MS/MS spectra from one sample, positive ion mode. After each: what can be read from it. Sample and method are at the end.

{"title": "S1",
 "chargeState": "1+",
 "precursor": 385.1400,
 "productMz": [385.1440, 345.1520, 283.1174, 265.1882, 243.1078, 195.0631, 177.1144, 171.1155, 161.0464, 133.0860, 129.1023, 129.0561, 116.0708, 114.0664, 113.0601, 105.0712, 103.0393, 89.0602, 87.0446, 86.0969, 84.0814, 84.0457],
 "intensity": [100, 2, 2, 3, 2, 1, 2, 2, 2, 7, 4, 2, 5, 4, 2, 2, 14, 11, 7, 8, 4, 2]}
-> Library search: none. No formula scored well. Small ions: 116.0708 C5H10NO2+, 113.0601 C6H9O2+, 103.0393 C4H7O3+, 89.0602 C4H9O2+, 87.0446 C4H7O2+, 86.0969 C5H12N+, 84.0814 C5H10N+. Often a marker: 89.0602 (polyethylene glycol unit), 86.0969 (leucine or isoleucine immonium), 84.0814 (lysine or pipecolate immonium); isomers are possible. Observed at 1.9 min.

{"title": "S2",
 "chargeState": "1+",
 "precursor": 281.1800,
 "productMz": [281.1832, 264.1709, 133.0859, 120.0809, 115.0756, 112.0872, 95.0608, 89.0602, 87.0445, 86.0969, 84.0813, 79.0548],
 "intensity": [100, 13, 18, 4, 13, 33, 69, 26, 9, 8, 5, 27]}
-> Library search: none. No formula scored well. Small ions: 120.0809 C8H10N+, 95.0608 C5H7N2+, 89.0602 C4H9O2+, 86.0969 C5H12N+, 84.0813 C5H10N+, 79.0548 C6H7+. Often a marker: 89.0602 (polyethylene glycol unit); isomers are possible. Observed at 1.9 min.

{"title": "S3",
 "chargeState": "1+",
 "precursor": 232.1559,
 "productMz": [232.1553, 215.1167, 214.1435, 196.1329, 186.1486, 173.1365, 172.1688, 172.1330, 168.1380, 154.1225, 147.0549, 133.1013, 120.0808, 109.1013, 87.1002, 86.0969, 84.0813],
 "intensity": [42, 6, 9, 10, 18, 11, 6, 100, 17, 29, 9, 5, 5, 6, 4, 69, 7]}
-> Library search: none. No formula scored well. Small ions: 109.1013 C8H13+, 86.0969 C5H12N+, 84.0813 C5H10N+. Often a marker: 86.0969 (leucine or isoleucine immonium); isomers are possible. Observed at 1.9 min.

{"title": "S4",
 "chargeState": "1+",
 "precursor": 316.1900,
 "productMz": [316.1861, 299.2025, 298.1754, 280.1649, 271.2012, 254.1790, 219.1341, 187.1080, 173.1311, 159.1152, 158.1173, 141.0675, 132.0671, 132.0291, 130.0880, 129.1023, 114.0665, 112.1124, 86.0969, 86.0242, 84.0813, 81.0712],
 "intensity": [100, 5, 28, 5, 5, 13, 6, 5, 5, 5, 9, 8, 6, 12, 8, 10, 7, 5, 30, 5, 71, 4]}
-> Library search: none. No formula scored well. Small ions: 112.1124 C7H14N+, 86.0969 C5H12N+, 86.0242 C3H4NO2+, 84.0813 C5H10N+. Often a marker: 86.0969 (leucine or isoleucine immonium), 84.0813 (lysine or pipecolate immonium); isomers are possible. Observed at 1.9 min.

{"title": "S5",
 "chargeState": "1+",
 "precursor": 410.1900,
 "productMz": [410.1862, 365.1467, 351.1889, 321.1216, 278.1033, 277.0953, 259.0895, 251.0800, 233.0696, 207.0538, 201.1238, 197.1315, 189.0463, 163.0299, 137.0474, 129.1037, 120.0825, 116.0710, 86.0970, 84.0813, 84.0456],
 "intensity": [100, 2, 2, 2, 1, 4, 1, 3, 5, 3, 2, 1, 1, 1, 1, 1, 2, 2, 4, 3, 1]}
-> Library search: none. No formula scored well. Small ions: 116.0710 C5H10NO2+, 86.0970 C5H12N+, 84.0813 C5H10N+. Often a marker: 86.0970 (leucine or isoleucine immonium), 84.0813 (lysine or pipecolate immonium); isomers are possible. Observed at 2.0 min.

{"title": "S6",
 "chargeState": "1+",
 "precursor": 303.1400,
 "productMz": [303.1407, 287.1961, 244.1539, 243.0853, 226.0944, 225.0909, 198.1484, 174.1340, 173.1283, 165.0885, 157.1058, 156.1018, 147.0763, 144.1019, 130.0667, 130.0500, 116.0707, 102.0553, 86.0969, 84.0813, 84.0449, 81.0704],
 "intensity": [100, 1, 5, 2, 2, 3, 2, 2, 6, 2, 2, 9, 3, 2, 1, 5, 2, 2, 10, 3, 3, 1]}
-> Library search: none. No formula scored well. Small ions: 102.0553 C4H8NO2+, 86.0969 C5H12N+, 84.0813 C5H10N+, 84.0449 C4H6NO+, 81.0704 C6H9+. Often a marker: 86.0969 (leucine or isoleucine immonium), 84.0813 (lysine or pipecolate immonium), 84.0449 (glutamate or glutamine fragment); isomers are possible. Observed at 2.0 min.

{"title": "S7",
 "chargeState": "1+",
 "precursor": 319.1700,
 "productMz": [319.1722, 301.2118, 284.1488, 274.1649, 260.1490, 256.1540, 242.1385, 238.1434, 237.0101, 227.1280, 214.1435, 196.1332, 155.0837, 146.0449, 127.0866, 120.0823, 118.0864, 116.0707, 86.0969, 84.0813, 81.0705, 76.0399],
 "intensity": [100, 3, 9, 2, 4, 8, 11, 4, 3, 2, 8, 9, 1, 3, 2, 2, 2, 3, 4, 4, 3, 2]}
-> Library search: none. No formula scored well. Small ions: 118.0864 C5H12NO2+, 116.0707 C5H10NO2+, 86.0969 C5H12N+, 84.0813 C5H10N+, 81.0705 C6H9+, 76.0399 C2H6NO2+. Often a marker: 86.0969 (leucine or isoleucine immonium), 84.0813 (lysine or pipecolate immonium); isomers are possible. Observed at 2.0 min.

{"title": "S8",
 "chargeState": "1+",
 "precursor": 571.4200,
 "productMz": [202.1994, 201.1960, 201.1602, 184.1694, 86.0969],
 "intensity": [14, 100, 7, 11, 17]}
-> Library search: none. Ranked ion formulas (unconfirmed): C33H55N4O4+, score 0.13. Small ions: 86.0969 C5H12N+. Often a marker: 86.0969 (leucine or isoleucine immonium); isomers are possible. Observed at 2.0 min.

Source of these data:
Organism or sample type: Homo sapiens
Mass spectrometer: Q Exactive
Preparation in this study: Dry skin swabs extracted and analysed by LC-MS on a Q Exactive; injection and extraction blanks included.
Run details: material: skin swab, left hip (dry swab); clinical group: post rupture; time: 16 days since placement
Study: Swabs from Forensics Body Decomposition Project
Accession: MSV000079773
